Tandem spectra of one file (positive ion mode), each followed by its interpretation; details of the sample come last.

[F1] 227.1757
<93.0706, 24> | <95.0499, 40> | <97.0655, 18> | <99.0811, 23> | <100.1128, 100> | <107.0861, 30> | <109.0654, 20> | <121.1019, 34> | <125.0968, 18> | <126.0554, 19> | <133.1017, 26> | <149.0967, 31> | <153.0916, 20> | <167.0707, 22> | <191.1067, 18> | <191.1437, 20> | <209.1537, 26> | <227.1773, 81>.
Tentative composition C12H23N2O2+. (p = 0.82). Retention 8.4 min.
Peak assignments: 93.0706: C7H9+ | 95.0499: C6H7O+ | 97.0655: C6H9O+ | 99.0811: C6H11O+ | 100.1128: C6H14N+ | 107.0861: C8H11+ | 109.0654: C7H9O+ | 121.1019: C9H13+ | 125.0968: C8H13O+ | 126.0554: C6H8NO2+ | 133.1017: C10H13+ (C2H10N2O2 lost) | 149.0967: C10H13O+ (C2H10N2O lost) | 153.0916: C9H13O2+ (C3H10N2 lost) | 227.1773: precursor

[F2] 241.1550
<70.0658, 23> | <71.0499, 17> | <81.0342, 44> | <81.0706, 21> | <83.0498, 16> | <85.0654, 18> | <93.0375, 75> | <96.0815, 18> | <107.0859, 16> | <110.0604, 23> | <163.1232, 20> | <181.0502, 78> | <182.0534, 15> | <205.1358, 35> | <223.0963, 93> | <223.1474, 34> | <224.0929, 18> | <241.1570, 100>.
Tentative composition C12H21N2O3+. Retention 8.5 min.

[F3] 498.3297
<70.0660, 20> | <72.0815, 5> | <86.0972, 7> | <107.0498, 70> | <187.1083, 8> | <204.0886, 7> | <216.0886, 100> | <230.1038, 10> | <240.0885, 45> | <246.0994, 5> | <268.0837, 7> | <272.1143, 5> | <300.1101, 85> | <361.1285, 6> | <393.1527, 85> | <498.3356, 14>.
Ion C24H44N5O6+, likely [2M+NH4]+ of C12H20N2O3; structure open. Another ion of the same compound would help confirm this. (p = 0.73). Retention 8.5 min.
Peak assignments: 70.0660: C4H8N+ | 72.0815: C4H10N+ | 86.0972: C5H12N+ | 107.0498: C7H7O+ | 187.1083: C8H15N2O3+ | 230.1038: C10H16NO5+ | 272.1143: C12H18NO6+ | 498.3356: precursor

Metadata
Sample origin: Cyrtopodium glutiniferum
Instrument: Q Exactive Plus
Preparation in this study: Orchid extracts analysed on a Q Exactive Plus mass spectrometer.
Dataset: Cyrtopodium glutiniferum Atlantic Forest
